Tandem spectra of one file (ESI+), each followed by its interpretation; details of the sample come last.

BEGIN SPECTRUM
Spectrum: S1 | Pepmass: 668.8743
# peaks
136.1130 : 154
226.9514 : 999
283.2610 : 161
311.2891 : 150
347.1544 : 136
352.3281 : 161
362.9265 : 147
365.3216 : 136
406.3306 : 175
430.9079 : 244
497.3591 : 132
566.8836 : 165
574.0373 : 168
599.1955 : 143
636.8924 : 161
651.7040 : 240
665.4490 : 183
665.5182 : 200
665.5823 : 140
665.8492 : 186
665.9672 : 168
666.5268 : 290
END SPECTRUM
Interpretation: Small ions: 136.1130 C9H14N+. Elutes at 9.9 min.

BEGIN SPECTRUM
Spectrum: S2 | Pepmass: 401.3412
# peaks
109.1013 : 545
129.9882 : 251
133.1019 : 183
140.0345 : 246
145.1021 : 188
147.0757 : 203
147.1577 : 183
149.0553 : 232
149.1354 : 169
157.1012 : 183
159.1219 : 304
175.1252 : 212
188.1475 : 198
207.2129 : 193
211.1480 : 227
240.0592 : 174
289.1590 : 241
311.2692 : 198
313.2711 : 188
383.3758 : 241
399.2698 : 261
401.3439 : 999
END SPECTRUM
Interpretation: Small ions: 157.1012 C12H13+, 147.0757 C5H11N2O3+, 145.1021 C11H13+, 140.0345 C6H6NO3+, 133.1019 C10H13+, 109.1013 C8H13+. Elutes at 8.3 min.

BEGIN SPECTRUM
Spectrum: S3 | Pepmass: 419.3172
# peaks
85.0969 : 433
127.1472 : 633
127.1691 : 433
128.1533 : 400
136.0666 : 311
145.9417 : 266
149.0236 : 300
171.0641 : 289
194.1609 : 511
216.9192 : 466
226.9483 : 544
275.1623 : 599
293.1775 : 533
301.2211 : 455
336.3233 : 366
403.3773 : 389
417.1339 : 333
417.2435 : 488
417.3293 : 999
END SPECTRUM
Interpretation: Ion formula probably C26H43O4+. The call may need more than this one scan. Some main peaks are unassigned, so the spectrum may be mixed. Elutes at 9.0 min.

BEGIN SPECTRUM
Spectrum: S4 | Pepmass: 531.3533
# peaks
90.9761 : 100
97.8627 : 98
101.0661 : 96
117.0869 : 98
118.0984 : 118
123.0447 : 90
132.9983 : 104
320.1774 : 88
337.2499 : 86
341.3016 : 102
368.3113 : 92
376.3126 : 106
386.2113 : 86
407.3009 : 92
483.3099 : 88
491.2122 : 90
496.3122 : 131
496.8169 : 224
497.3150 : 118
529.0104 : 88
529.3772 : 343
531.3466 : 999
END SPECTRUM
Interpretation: Mass differences fit H2O + NH3 to 496.3122. Small ions: 123.0447 C7H7O2+, 118.0984 C4H12N3O+. Elutes at 7.9 min.

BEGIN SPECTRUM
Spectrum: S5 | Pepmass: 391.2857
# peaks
78.0409 : 73
82.0190 : 130
113.1339 : 239
117.0267 : 87
121.0272 : 97
149.0227 : 999 = C8H5O3+
150.0256 : 128
151.0332 : 78
151.0601 : 97
155.0460 : 92
167.0345 : 376 = C8H7O4+
168.0468 : 71
169.0331 : 116
189.0512 : 76
249.9517 : 139
262.1461 : 106
280.1595 : 137
311.3563 : 85
386.0784 : 104
389.1718 : 73
389.2473 : 97
389.3524 : 104
END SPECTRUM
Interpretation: C24H39O4+; most likely C24H38O4 as [M+H]+. No structure assigned. Likely class: Benzene and substituted derivatives. Elutes at 8.6 min.

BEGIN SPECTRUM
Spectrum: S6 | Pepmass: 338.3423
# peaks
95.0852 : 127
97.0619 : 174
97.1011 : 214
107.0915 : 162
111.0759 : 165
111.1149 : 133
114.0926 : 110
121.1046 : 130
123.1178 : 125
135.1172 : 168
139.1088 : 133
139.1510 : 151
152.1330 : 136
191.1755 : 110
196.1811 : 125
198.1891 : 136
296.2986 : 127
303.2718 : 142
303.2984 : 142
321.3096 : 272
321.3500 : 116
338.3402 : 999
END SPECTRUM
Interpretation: Ion formula probably C22H44NO+. A better scan would help confirm this. Some main peaks are unassigned, so the spectrum may be mixed. Elutes at 7.8 min.

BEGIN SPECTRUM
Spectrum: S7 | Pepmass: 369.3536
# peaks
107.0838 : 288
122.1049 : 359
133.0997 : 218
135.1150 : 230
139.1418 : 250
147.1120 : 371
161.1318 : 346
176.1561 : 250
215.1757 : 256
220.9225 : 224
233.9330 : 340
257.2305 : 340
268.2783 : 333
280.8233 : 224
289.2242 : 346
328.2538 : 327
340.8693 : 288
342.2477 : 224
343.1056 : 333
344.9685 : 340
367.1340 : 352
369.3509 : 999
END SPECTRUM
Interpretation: Ion formula probably C27H45+. The call may need more than this one scan. Some main peaks are unassigned, so the spectrum may be mixed. Elutes at 10.0 min.

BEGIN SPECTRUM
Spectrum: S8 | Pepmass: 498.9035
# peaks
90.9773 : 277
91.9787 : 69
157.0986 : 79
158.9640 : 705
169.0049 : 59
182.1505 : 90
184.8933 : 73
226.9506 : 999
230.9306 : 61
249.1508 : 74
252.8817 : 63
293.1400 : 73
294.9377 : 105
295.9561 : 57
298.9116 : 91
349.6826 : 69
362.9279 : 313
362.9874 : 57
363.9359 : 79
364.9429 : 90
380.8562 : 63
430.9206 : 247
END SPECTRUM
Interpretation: Reads as inorganic or metal-containing ion. A better scan would help confirm this. Elutes at 9.9 min.

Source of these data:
Sample origin: Homo sapiens
MS platform: maXis
Study design: Skin molecules were sampled by swabbing the hands of volunteers and their mobile phones to test whether traces of a person can be detected on objects. Runs cover several hand samples per volunteer plus one phone sample.
This injection: method: C18 reverse phase, ESI positive, maXis; extract: ethanol-water (1:1); material: hand skin swab; clinical group: healthy
Title: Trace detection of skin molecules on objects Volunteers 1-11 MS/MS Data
Keywords: proteomics
Repository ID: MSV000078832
